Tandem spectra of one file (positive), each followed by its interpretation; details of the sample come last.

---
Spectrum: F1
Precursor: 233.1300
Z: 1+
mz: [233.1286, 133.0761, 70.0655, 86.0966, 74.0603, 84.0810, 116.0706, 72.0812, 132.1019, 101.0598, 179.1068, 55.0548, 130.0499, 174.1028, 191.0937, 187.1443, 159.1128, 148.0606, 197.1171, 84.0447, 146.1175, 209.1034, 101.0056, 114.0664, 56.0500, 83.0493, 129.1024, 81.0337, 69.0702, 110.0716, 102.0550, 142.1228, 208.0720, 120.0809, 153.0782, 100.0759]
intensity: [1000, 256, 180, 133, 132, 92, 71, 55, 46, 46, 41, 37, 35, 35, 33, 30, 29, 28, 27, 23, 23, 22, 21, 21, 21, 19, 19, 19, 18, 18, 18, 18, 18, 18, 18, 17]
Ion formula probably C13H17N2O2+. This scan alone may not settle the call. It comes off at 98 s.
Peak assignments: m/z 233.1286 C13H17N2O2+ precursor | m/z 191.0937 C11H13NO2+• | m/z 179.1068 C11H15O2+ | m/z 133.0761 C8H9N2+ | m/z 129.1024 C6H13N2O+ | m/z 120.0809 C8H10N+ | m/z 116.0706 C5H10NO2+ | m/z 102.0550 C4H8NO2+ | m/z 101.0598 C5H9O2+ | m/z 100.0759 C5H10NO+ | m/z 86.0966 C5H12N+ | m/z 84.0810 C5H10N+ | m/z 84.0447 C4H6NO+ | m/z 83.0493 C5H7O+ | m/z 81.0337 C5H5O+ | m/z 74.0603 C3H8NO+ | m/z 72.0812 C4H10N+ | m/z 70.0655 C4H8N+ | m/z 69.0702 C5H9+ | m/z 56.0500 C3H6N+ | m/z 55.0548 C4H7+

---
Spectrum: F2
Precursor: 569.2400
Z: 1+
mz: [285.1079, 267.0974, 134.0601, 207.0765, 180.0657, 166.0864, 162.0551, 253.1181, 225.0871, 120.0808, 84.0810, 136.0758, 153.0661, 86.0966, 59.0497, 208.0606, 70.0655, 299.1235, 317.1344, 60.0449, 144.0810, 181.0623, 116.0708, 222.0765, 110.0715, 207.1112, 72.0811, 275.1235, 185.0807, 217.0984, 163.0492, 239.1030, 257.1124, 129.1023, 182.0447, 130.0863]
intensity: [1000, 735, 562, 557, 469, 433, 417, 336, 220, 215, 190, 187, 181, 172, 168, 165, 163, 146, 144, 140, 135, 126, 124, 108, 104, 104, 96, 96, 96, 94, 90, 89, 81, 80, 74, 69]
Small ions: 144.0810 C10H10N+, 120.0808 C8H10N+, 116.0708 C5H10NO2+, 86.0966 C5H12N+, 84.0810 C5H10N+, 72.0811 C4H10N+, 70.0655 C4H8N+, 60.0449 C2H6NO+, 59.0497 C3H7O+. Commonly read as 120.0808 (phenylalanine immonium), 86.0966 (leucine or isoleucine immonium), 84.0810 (lysine or pipecolate immonium), though other structures fit. It comes off at 101 s.

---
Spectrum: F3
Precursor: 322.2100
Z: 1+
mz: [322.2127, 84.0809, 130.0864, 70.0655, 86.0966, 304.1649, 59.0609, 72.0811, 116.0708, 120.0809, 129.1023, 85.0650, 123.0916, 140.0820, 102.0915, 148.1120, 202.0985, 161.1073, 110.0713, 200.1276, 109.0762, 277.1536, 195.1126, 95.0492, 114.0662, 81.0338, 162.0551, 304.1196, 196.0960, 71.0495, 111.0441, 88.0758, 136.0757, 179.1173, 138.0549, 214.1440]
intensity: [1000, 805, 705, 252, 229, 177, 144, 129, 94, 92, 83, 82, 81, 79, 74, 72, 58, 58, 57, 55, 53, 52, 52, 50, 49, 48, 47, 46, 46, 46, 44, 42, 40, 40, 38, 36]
Small ions: 123.0916 C7H11N2+, 120.0809 C8H10N+, 116.0708 C5H10NO2+, 109.0762 C6H9N2+, 88.0758 C4H10NO+, 86.0966 C5H12N+, 84.0809 C5H10N+, 81.0338 C5H5O+, 72.0811 C4H10N+, 71.0495 C4H7O+, 70.0655 C4H8N+, 59.0609 C2H7N2+. Commonly read as 86.0966 (leucine or isoleucine immonium), 84.0809 (lysine or pipecolate immonium), 70.0655 (proline immonium), though other structures fit. It comes off at 99 s.

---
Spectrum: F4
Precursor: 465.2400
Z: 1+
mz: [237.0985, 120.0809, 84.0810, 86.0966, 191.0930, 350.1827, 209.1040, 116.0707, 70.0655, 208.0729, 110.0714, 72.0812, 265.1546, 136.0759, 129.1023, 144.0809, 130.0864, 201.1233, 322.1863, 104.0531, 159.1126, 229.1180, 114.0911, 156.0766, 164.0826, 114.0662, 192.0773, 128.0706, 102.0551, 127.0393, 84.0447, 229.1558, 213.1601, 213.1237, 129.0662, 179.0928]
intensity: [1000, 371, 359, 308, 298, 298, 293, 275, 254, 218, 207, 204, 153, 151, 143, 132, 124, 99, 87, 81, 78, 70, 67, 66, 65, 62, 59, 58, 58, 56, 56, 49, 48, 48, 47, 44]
Small ions: 156.0766 C6H10N3O2+, 144.0809 C10H10N+, 120.0809 C8H10N+, 116.0707 C5H10NO2+, 102.0551 C4H8NO2+, 86.0966 C5H12N+, 84.0810 C5H10N+, 84.0447 C4H6NO+, 72.0812 C4H10N+, 70.0655 C4H8N+. Commonly read as 120.0809 (phenylalanine immonium), 86.0966 (leucine or isoleucine immonium), 84.0810 (lysine or pipecolate immonium), though other structures fit. It comes off at 91 s.

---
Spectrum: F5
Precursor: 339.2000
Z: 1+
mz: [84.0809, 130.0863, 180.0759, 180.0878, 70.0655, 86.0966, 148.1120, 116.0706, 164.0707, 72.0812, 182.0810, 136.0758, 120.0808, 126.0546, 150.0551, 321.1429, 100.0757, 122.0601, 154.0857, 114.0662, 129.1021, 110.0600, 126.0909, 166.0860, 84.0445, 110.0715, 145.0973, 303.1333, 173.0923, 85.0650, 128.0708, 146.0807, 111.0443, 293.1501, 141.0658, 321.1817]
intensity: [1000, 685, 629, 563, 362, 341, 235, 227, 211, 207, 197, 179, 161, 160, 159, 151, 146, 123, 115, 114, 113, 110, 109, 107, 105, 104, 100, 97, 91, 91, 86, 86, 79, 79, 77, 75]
Small ions: 146.0807 C6H12NO3+, 145.0973 C6H13N2O2+, 141.0658 C6H9N2O2+, 120.0808 C8H10N+, 116.0706 C5H10NO2+, 86.0966 C5H12N+, 84.0809 C5H10N+, 84.0445 C4H6NO+, 72.0812 C4H10N+, 70.0655 C4H8N+. Commonly read as 120.0808 (phenylalanine immonium), 86.0966 (leucine or isoleucine immonium), 84.0809 (lysine or pipecolate immonium), though other structures fit. It comes off at 94 s.

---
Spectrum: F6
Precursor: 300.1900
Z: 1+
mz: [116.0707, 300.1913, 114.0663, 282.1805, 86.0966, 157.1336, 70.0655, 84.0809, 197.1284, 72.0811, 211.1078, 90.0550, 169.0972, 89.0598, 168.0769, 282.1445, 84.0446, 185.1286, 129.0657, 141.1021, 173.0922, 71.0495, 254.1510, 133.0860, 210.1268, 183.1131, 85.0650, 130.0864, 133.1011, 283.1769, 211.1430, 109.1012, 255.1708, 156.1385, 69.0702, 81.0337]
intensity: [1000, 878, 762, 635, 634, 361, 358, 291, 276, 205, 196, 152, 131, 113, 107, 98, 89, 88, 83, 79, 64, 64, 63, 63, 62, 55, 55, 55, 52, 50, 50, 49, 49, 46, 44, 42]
Ion formula probably C14H26N3O4+. It comes off at 92 s.
Peak assignments: m/z 300.1913 C14H26N3O4+ precursor | m/z 282.1805 C14H24N3O3+ | m/z 255.1708 C13H23N2O3+ | m/z 254.1510 C12H20N3O3+ | m/z 211.1430 C11H19N2O2+ | m/z 211.1078 C10H15N2O3+ | m/z 197.1284 C10H17N2O2+ | m/z 185.1286 C9H17N2O2+ | m/z 183.1131 C9H15N2O2+ | m/z 173.0922 C7H13N2O3+ | m/z 169.0972 C8H13N2O2+ | m/z 168.0769 C7H10N3O2+ | m/z 157.1336 C8H17N2O+ | m/z 156.1385 C9H18NO+ | m/z 141.1021 C7H13N2O+ | m/z 130.0864 C6H12NO2+ | m/z 129.0657 C5H9N2O2+ | m/z 116.0707 C5H10NO2+ | m/z 114.0663 C4H8N3O+ | m/z 109.1012 C8H13+ | m/z 90.0550 C3H8NO2+ | m/z 86.0966 C5H12N+ | m/z 85.0650 C5H9O+ | m/z 84.0809 C5H10N+ | m/z 84.0446 C4H6NO+ | m/z 81.0337 C5H5O+ | m/z 72.0811 C4H10N+ | m/z 71.0495 C4H7O+ | m/z 70.0655 C4H8N+ | m/z 69.0702 C5H9+

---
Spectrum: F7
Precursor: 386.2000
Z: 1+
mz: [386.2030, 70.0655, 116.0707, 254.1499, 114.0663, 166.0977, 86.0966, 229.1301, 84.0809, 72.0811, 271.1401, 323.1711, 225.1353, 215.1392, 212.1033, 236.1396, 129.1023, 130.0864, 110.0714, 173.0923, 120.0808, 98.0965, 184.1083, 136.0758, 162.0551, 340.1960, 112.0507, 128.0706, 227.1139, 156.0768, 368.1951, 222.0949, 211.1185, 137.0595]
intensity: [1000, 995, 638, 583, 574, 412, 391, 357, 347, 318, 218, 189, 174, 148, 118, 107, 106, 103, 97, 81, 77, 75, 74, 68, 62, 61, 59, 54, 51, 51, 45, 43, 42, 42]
Ion formula probably C16H28N5O6+. Class: Carboxylic acids and derivatives. It comes off at 101 s.
Peak assignments: m/z 386.2030 C16H28N5O6+ precursor | m/z 368.1951 C16H26N5O5+ | m/z 340.1960 C15H26N5O4+ | m/z 323.1711 C15H23N4O4+ | m/z 271.1401 C11H19N4O4+ | m/z 254.1499 C12H20N3O3+ | m/z 236.1396 C12H18N3O2+ | m/z 229.1301 C9H17N4O3+ | m/z 227.1139 C9H15N4O3+ | m/z 225.1353 C10H17N4O2+ | m/z 215.1392 C10H19N2O3+ | m/z 212.1033 C9H14N3O3+ | m/z 184.1083 C8H14N3O2+ | m/z 173.0923 C7H13N2O3+ | m/z 166.0977 C8H12N3O+ | m/z 162.0551 C9H8NO2+ | m/z 156.0768 C6H10N3O2+ | m/z 137.0595 C8H9O2+ | m/z 136.0758 C8H10NO+ | m/z 130.0864 C6H12NO2+ | m/z 129.1023 C6H13N2O+ | m/z 128.0706 C6H10NO2+ | m/z 120.0808 C8H10N+ | m/z 116.0707 C5H10NO2+ | m/z 114.0663 C4H8N3O+ | m/z 112.0507 C4H6N3O+ | m/z 110.0714 C5H8N3+ | m/z 98.0965 C6H12N+ | m/z 86.0966 C5H12N+ | m/z 84.0809 C5H10N+ | m/z 72.0811 C4H10N+ | m/z 70.0655 C4H8N+

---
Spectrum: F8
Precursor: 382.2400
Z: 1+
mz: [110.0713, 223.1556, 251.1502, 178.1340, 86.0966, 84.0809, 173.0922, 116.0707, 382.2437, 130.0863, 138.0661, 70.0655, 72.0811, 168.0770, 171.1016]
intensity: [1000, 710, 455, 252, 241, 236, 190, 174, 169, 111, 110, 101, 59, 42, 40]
Small ions: 116.0707 C5H10NO2+, 86.0966 C5H12N+, 84.0809 C5H10N+, 72.0811 C4H10N+, 70.0655 C4H8N+. Commonly read as 86.0966 (leucine or isoleucine immonium), 84.0809 (lysine or pipecolate immonium), though other structures fit. It comes off at 99 s.

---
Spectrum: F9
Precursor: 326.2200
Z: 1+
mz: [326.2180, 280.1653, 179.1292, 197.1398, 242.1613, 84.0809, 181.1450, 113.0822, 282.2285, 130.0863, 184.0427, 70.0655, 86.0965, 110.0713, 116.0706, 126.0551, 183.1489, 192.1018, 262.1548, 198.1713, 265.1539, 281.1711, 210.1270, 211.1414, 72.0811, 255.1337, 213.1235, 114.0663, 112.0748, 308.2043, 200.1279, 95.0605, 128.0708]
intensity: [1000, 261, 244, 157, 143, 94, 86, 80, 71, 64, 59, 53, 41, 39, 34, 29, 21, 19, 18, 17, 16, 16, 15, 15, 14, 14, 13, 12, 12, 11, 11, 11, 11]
Ion formula probably C15H28N5O3+. It comes off at 103 s.
Peak assignments: m/z 326.2180 C15H28N5O3+ precursor | m/z 282.2285 C14H28N5O+ | m/z 280.1653 C14H22N3O3+ | m/z 265.1539 C14H21N2O3+ | m/z 262.1548 C14H20N3O2+ | m/z 242.1613 C10H20N5O2+ | m/z 213.1235 C10H17N2O3+ | m/z 200.1279 C10H18NO3+ | m/z 198.1713 C9H20N5+ | m/z 197.1398 C9H17N4O+ | m/z 192.1018 C11H14NO2+ | m/z 181.1450 C9H17N4+ | m/z 179.1292 C9H15N4+ | m/z 130.0863 C6H12NO2+ | m/z 128.0708 C6H10NO2+ | m/z 126.0551 C6H8NO2+ | m/z 116.0706 C5H10NO2+ | m/z 114.0663 C4H8N3O+ | m/z 113.0822 C4H9N4+ | m/z 110.0713 C5H8N3+ | m/z 95.0605 C5H7N2+ | m/z 86.0965 C5H12N+ | m/z 84.0809 C5H10N+ | m/z 72.0811 C4H10N+ | m/z 70.0655 C4H8N+

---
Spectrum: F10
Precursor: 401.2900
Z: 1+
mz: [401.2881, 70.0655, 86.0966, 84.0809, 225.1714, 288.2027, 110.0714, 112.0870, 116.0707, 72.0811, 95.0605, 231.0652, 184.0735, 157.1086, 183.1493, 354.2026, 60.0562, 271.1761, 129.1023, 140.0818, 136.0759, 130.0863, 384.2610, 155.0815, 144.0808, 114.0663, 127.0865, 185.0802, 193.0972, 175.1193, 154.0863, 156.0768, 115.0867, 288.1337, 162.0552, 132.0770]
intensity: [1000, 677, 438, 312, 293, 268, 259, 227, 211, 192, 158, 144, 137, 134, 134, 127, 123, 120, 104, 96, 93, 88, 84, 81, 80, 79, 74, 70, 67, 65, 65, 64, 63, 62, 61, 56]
Formula candidates: C23H37N4O2+, score 0.33. Small ions: 144.0808 C10H10N+, 116.0707 C5H10NO2+, 115.0867 C5H11N2O+, 95.0605 C5H7N2+, 86.0966 C5H12N+, 84.0809 C5H10N+, 72.0811 C4H10N+, 70.0655 C4H8N+. Commonly read as 84.0809 (lysine or pipecolate immonium), 70.0655 (proline immonium), though other structures fit. It comes off at 103 s.

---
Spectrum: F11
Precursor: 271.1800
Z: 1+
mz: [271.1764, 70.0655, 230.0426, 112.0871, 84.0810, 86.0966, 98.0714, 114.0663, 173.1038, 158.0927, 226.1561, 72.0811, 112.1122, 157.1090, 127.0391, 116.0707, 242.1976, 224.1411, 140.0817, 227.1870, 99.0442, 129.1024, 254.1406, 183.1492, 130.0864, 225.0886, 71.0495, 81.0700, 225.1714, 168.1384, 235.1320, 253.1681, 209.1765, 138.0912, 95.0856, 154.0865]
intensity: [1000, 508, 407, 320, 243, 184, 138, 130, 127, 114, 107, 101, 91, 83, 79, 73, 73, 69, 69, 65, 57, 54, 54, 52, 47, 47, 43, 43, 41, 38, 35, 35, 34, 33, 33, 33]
Small ions: 112.1122 C7H14N+, 95.0856 C7H11+, 86.0966 C5H12N+, 84.0810 C5H10N+, 81.0700 C6H9+, 72.0811 C4H10N+, 71.0495 C4H7O+, 70.0655 C4H8N+. Commonly read as 86.0966 (leucine or isoleucine immonium), 84.0810 (lysine or pipecolate immonium), 70.0655 (proline immonium), though other structures fit. It comes off at 102 s.

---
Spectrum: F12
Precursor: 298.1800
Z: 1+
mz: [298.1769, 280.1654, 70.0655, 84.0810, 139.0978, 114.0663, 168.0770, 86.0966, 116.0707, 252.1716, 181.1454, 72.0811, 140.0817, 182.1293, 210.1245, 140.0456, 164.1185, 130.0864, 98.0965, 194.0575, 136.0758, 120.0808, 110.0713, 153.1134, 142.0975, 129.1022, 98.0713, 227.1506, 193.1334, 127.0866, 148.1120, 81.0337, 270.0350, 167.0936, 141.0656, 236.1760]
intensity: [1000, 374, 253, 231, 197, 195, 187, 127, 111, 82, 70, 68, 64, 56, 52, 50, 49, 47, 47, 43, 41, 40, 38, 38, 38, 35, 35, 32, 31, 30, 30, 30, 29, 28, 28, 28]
Small ions: 148.1120 C10H14N+, 120.0808 C8H10N+, 116.0707 C5H10NO2+, 98.0965 C6H12N+, 86.0966 C5H12N+, 84.0810 C5H10N+, 72.0811 C4H10N+, 70.0655 C4H8N+. Commonly read as 86.0966 (leucine or isoleucine immonium), 84.0810 (lysine or pipecolate immonium), 70.0655 (proline immonium), though other structures fit. It comes off at 103 s.

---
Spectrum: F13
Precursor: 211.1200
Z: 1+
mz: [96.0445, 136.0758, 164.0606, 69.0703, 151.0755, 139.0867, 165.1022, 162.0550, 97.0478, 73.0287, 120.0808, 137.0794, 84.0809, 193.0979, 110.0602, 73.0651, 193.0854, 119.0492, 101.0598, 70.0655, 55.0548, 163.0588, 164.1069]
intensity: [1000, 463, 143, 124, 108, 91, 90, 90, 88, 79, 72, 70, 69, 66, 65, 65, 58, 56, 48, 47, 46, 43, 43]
Small ions: 120.0808 C8H10N+, 84.0809 C5H10N+, 73.0651 C4H9O+, 69.0703 C5H9+. It comes off at 92 s.

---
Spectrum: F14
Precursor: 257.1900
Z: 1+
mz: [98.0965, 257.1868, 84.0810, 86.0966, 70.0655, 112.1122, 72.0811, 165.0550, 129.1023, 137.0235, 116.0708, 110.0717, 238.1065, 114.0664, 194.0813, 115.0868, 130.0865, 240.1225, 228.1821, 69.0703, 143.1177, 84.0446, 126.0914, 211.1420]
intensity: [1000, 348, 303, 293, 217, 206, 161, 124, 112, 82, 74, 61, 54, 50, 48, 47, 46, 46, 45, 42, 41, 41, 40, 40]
No confident match or formula. It comes off at 90 s.

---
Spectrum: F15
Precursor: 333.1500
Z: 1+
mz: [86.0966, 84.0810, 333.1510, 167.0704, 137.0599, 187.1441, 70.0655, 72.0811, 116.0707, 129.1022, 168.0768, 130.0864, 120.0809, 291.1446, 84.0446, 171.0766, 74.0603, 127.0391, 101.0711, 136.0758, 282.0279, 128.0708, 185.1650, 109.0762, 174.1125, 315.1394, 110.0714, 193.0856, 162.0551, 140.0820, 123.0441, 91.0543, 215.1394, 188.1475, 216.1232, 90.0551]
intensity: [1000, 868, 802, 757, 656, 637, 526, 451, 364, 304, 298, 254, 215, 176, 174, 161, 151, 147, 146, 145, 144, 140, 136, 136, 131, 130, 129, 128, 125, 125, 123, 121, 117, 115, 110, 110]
Formula candidates: C10H25N2O10+, score 0.13. Mass differences fit H2O to 315.1394. Small ions: 120.0809 C8H10N+, 116.0707 C5H10NO2+, 109.0762 C6H9N2+, 101.0711 C4H9N2O+, 91.0543 C7H7+, 90.0551 C3H8NO2+, 86.0966 C5H12N+, 84.0810 C5H10N+, 84.0446 C4H6NO+, 74.0603 C3H8NO+, 72.0811 C4H10N+, 70.0655 C4H8N+. Commonly read as 120.0809 (phenylalanine immonium), 86.0966 (leucine or isoleucine immonium), 84.0810 (lysine or pipecolate immonium), though other structures fit. It comes off at 92 s.

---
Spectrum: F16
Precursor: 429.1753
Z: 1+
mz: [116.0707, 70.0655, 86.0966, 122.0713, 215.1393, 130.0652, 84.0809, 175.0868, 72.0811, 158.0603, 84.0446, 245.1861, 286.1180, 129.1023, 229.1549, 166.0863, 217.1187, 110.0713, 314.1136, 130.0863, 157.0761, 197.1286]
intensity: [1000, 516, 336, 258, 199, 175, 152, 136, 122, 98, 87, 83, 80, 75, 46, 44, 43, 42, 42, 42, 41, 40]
Ion formula probably C21H25N4O6+. It comes off at 100 s.
Peak assignments: m/z 314.1136 C16H16N3O4+ | m/z 286.1180 C15H16N3O3+ | m/z 217.1187 C9H17N2O4+ | m/z 215.1393 C10H19N2O3+ | m/z 197.1286 C10H17N2O2+ | m/z 175.0868 C10H11N2O+ | m/z 166.0863 C9H12NO2+ | m/z 158.0603 C10H8NO+ | m/z 157.0761 C10H9N2+ | m/z 130.0863 C6H12NO2+ | m/z 130.0652 C9H8N+ | m/z 129.1023 C6H13N2O+ | m/z 122.0713 C6H8N3+ | m/z 116.0707 C5H10NO2+ | m/z 110.0713 C5H8N3+ | m/z 86.0966 C5H12N+ | m/z 84.0809 C5H10N+ | m/z 84.0446 C4H6NO+ | m/z 72.0811 C4H10N+ | m/z 70.0655 C4H8N+

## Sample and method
Species: Homo sapiens
Mass spectrometer: Q Exactive
Clinical group: healthy
Material: feces
Extract: ethanol-water (9:1)
Method: C18 positive ESI, Q Exactive
Title: Amerindians UrbanizationGradient
MassIVE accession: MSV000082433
